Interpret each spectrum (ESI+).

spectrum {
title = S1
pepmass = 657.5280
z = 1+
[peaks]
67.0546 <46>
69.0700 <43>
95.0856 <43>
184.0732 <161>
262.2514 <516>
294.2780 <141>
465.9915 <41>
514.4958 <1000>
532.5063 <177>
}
Ion formula probably C37H74N2O5P+. RT = 20.3 min.
Chance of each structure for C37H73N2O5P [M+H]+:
CCCCCCCCCC=CCCC=CC(O)C(COP(=O)(O)CCN)NC(=O)CCCCCCCCCCCCCCCC (in silico), p=0.16
something else, p=0.84
Assigned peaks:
67.0546 C5H7+
69.0700 C5H9+
95.0856 C7H11+
184.0732 C5H15NO4P+
262.2514 C18H32N+
294.2780 C19H36NO+
514.4958 C35H64NO+
532.5063 C35H66NO2+

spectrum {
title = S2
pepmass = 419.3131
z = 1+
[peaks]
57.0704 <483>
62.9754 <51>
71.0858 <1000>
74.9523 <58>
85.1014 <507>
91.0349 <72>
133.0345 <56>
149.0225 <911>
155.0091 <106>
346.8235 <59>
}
Candidate ion formulas, none certain: C26H43O4+, score 0.83. Top candidate: [M+H]+ of C26H42O4. Under C26H43O4+: fragment formulas: 149.0225 C8H5O3+, 85.1014 C6H13+, 71.0858 C5H11+, 57.0704 C4H9+. RT = 20.3 min

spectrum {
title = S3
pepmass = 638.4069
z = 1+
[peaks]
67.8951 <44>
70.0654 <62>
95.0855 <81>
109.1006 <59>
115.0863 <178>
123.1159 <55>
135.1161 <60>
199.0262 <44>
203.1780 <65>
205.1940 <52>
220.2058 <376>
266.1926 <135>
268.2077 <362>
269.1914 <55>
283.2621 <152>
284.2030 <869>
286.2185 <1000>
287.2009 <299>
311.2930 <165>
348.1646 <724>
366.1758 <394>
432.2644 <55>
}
By mass alone: 135.1161 C10H15+, 115.0863 C5H11N2O+, 109.1006 C8H13+, 95.0855 C7H11+, 70.0654 C4H8N+. RT = 20.4 min

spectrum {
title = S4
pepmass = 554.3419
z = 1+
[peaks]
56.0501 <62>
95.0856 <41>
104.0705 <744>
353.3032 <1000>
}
Ion formula probably C28H53KNO7+. This ion alone may not settle the call. RT = 20.4 min.
Assigned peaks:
56.0501 C3H6N+
95.0856 C7H11+
104.0705 C4H10NO2+
353.3032 C22H41O3+

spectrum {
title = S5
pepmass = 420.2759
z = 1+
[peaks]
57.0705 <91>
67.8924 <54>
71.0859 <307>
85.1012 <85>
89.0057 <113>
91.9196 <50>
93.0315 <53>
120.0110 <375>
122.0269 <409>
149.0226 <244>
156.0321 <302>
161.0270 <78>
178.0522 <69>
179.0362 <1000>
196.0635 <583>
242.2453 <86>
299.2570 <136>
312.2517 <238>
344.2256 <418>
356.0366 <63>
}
Ion C21H42NO5S+, likely [M+H]+ of C21H41NO5S; structure open. Class: Carboxylic acids and derivatives. RT = 20.4 min.
Chance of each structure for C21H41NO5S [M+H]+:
CCCCCCCCCCCCCCC(=O)NC(CSCC(O)CO)C(=O)O (in silico), p=0.23
something else, p=0.77
Assigned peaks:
57.0705 C4H9+
71.0859 C5H11+
85.1012 C6H13+
89.0057 C3H5OS+
120.0110 C3H6NO2S+
122.0269 C3H8NO2S+
149.0226 C8H5O3+
156.0321 C3H10NO4S+
161.0270 C6H9O3S+
178.0522 C6H12NO3S+
196.0635 C6H14NO4S+
299.2570 C18H35O3+
312.2517 C18H34NO3+
344.2256 C18H34NO3S+ (C3H8O2 lost)

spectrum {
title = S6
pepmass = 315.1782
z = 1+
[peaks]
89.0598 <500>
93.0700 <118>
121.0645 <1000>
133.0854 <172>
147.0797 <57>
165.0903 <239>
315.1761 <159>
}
[M+H]+ of C16H26O6, probably 2-[2-[2-[2-(2-phenoxyethoxy)ethoxy]ethoxy]ethoxy]ethanol, OCCOCCOCCOCCOCCOc1ccccc1. Class: Phenol ethers. RT = 20.5 min.
Chance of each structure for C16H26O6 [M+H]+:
2-[2-[2-[2-(2-phenoxyethoxy)ethoxy]ethoxy]ethoxy]ethanol, OCCOCCOCCOCCOCCOc1ccccc1, p=0.72
something else, p=0.28
Assigned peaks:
89.0598 C4H9O2+
93.0700 C7H9+
121.0645 C8H9O+
133.0854 C6H13O3+
147.0797 C10H11O+
165.0903 C10H13O2+
315.1761 C16H27O6+ (precursor)

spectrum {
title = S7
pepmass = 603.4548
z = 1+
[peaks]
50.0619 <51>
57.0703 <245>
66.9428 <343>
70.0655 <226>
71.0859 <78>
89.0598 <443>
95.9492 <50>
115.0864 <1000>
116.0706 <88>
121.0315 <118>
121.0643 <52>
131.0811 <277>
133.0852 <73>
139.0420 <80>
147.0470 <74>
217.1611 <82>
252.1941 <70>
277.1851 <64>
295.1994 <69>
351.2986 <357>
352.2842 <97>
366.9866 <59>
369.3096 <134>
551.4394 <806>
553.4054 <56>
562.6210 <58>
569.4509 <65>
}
By mass alone: 133.0852 C6H13O3+, 131.0811 C5H11N2O2+, 121.0643 C8H9O+, 116.0706 C5H10NO2+, 115.0864 C5H11N2O+, 89.0598 C4H9O2+, 71.0859 C5H11+, 70.0655 C4H8N+. RT = 20.5 min

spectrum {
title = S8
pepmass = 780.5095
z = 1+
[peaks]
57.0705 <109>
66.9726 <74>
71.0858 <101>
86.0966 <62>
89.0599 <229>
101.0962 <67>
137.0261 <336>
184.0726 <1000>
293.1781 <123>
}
By mass alone: 101.0962 C6H13O+, 89.0599 C4H9O2+, 86.0966 C5H12N+, 71.0858 C5H11+. RT = 20.7 min

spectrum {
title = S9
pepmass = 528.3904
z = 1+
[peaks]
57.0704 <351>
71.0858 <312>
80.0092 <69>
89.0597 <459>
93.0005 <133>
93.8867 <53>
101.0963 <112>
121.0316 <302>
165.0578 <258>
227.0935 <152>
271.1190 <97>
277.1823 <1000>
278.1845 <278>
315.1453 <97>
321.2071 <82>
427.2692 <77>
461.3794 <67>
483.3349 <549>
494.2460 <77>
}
Neutral losses: C2H7N to 483.3349. By mass alone: 101.0963 C6H13O+, 89.0597 C4H9O2+, 71.0858 C5H11+. RT = 20.8 min

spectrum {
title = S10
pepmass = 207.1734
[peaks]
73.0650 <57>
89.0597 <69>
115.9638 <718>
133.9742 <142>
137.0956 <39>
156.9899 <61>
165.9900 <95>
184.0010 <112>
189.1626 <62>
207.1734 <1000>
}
Ion formula probably C14H23O+. This spectrum alone may not be enough to confirm it. RT = 20.9 min

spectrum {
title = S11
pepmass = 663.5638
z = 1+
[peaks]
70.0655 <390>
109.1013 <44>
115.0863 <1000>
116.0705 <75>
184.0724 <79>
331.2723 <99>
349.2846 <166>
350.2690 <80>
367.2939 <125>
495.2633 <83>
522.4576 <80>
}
Tentatively CCCCCCC=CC(CCCCCCC(=O)NC(CCCN)C(=O)O)OC(=O)CCCCCCCC=CCCCCCCCCC or a related isomer (C40H74N2O5, [M+H]+). RT = 20.9 min.
Chance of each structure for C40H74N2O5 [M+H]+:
CCCCCCC=CC(CCCCCCC(=O)NC(CCCN)C(=O)O)OC(=O)CCCCCCCC=CCCCCCCCCC, p=0.41
CCCC=CCC=CCCCCCCCC(=O)OC(CCCCCCCCCC)CCCCCCCC(=O)NC(CCCN)C(=O)O, p=0.03
CCCCCCC=CCC=CCCCCCCCCCC(=O)OC(CCCCCC)CCCCCCC(=O)NC(CCCN)C(=O)O, p=0.03
something else, p=0.53
Assigned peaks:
70.0655 C4H8N+
109.1013 C8H13+
115.0863 C5H11N2O+
116.0705 C5H10NO2+
349.2846 C21H37N2O2+
350.2690 C21H36NO3+
367.2939 C21H39N2O3+

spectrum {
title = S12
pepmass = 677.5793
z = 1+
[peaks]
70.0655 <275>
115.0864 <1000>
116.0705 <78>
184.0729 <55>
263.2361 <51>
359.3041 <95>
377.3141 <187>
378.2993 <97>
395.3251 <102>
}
Ion C41H77N2O5+, likely [M+H]+ of C41H76N2O5; structure open. Class: Carboxylic acids and derivatives. RT = 21.0 min.
Chance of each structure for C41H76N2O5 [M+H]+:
CCCCCCCCC=CCCCCCCCC(=O)OC(C=CCCCCCCCC)CCCCCCC(=O)NC(CCCN)C(=O)O, p=0.06
CCCCCCCCC=CCCCCCCCC(=O)OC(CCCCCC=CCCCCCCCC)CC(=O)NC(CCCN)C(=O)O (in silico), p=0.05
something else, p=0.89
Assigned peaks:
70.0655 C4H8N+
115.0864 C5H11N2O+
116.0705 C5H10NO2+
263.2361 C18H31O+
359.3041 C23H39N2O+
378.2993 C23H40NO3+
395.3251 C23H43N2O3+

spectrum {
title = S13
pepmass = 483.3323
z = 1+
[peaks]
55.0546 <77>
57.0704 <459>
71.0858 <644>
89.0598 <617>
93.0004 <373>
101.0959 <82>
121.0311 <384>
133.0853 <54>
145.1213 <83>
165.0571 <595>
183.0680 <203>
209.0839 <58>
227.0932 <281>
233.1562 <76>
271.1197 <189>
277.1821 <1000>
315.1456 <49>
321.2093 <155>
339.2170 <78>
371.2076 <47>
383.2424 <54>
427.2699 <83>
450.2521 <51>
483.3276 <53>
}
By mass alone: 133.0853 C6H13O3+, 101.0959 C6H13O+, 89.0598 C4H9O2+, 71.0858 C5H11+, 55.0546 C4H7+. RT = 21.1 min

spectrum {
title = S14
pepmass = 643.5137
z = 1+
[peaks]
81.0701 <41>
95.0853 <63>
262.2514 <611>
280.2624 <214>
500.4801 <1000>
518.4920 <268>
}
Tentatively CCCCCCCCCC=CCCC=CC(O)C(COP(=O)(O)CCN)NC(=O)CCCCCCCCCCCCCCC or a related isomer (C36H71N2O5P, [M+H]+). Class: Sphingolipids. RT = 21.1 min.
Chance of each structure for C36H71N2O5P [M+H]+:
CCCCCCCCCC=CCCC=CC(O)C(COP(=O)(O)CCN)NC(=O)CCCCCCCCCCCCCCC, p=0.31
something else, p=0.69
Assigned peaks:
81.0701 C6H9+
95.0853 C7H11+
262.2514 C18H32N+
280.2624 C18H34NO+
500.4801 C34H62NO+
518.4920 C34H64NO2+

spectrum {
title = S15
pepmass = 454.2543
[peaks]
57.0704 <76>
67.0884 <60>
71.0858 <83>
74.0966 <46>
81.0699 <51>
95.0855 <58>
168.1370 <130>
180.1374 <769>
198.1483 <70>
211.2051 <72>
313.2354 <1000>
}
The ion is C20H41NO8P+. RT = 21.2 min

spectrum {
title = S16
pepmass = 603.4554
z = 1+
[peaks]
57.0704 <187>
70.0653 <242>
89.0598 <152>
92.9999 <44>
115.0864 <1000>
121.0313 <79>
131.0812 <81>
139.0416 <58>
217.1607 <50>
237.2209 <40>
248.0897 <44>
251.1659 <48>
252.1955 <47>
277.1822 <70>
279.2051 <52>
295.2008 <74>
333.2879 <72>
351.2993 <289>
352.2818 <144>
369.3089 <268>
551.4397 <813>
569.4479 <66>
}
By mass alone: 131.0812 C5H11N2O2+, 115.0864 C5H11N2O+, 89.0598 C4H9O2+, 70.0653 C4H8N+. RT = 21.2 min

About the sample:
Species: Polaribacter porphyrae
Instrument: Q Exactive Plus
Preparation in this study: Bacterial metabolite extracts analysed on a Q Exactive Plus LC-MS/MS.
Setting: Wadden Sea isolate
Material: bacterial metabolite extract
Title: microbeMASST submission MPI Bremen
